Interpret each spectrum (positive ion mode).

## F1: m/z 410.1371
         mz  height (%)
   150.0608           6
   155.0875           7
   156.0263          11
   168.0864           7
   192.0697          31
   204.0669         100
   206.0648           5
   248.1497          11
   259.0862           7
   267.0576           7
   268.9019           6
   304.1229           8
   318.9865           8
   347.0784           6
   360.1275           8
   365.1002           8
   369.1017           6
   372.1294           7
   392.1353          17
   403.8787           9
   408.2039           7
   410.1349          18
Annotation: Tentative composition C24H21NNaO4+. Another ion of the same compound would help confirm this. Elutes at 1.2 min.

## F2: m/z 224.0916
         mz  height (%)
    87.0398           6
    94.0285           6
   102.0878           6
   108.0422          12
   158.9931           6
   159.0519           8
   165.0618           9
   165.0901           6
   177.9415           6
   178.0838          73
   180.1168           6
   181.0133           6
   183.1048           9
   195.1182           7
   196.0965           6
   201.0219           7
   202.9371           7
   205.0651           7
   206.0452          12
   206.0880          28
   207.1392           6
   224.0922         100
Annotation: Tentative composition C11H14NO4+. Estimated probability 0.90. Elutes at 0.5 min.
Peak assignments: m/z 94.0285 C5H4NO+ (loss of C6H10O3) | m/z 108.0422 C6H6NO+ (loss of C5H8O3) | m/z 165.0901 C10H13O2+ (loss of CHNO2) | m/z 178.0838 C10H12NO2+ (loss of CH2O2) | m/z 196.0965 C10H14NO3+ (loss of CO) | m/z 224.0922 precursor

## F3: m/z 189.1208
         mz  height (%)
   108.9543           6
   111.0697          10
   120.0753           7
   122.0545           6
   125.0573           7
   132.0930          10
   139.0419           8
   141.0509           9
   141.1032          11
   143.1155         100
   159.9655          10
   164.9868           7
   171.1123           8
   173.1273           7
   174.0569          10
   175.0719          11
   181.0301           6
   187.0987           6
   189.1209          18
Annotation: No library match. No confident formula. Neutral losses: CH2O2 to 143.1155. Elutes at 0.8 min.

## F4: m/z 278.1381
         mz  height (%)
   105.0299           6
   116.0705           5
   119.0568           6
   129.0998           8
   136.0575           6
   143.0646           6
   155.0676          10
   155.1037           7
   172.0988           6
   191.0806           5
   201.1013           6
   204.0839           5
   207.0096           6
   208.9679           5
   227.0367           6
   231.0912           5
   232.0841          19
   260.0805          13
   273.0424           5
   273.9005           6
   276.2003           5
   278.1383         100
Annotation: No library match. No confident formula. By mass alone: 116.0705 C5H10NO2+. Elutes at 0.6 min.

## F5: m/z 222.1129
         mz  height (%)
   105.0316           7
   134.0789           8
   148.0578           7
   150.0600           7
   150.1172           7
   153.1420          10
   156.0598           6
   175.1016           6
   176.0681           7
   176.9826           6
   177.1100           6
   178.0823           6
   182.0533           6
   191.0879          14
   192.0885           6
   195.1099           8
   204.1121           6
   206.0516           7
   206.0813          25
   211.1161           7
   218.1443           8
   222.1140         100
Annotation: Tentative composition C12H16NO3+. Elutes at 0.5 min.

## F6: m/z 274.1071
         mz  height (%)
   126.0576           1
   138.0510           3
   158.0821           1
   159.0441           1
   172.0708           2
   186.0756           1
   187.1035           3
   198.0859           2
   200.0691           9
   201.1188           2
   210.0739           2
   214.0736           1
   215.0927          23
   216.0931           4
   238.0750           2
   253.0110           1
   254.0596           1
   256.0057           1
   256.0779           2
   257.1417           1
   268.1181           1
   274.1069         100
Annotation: Tentative composition C15H16NO4+. Estimated probability 0.55. Elutes at 0.4 min.
Peak assignments: m/z 158.0821 C7H12NO3+ (loss of C8H4O) | m/z 159.0441 C10H7O2+ (loss of C5H9NO2) | m/z 186.0756 C8H12NO4+ (loss of C7H4) | m/z 200.0691 C12H10NO2+ (loss of C3H6O2) | m/z 210.0739 C10H12NO4+ (loss of C5H4) | m/z 274.1069 precursor

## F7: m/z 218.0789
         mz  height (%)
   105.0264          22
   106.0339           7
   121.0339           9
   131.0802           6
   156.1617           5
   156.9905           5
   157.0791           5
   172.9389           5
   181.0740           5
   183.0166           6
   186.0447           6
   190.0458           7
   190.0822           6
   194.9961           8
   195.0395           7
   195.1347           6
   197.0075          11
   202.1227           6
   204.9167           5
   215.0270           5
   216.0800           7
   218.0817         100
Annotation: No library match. No confident formula. Neutral losses: CO to 190.0822, C2H4 to 190.0458. Elutes at 0.8 min.

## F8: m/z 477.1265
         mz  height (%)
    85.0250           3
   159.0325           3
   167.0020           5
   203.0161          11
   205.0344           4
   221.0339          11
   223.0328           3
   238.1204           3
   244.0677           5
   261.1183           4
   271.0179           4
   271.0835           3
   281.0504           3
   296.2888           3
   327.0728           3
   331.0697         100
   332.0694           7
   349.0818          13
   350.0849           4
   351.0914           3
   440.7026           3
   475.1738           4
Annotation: Likely metal adduct ion. A better scan would help confirm this. Estimated probability 0.68. Elutes at 1.1 min.

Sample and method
Organism: Homo sapiens
MS platform: maXis
Data set: DrugMetabolism
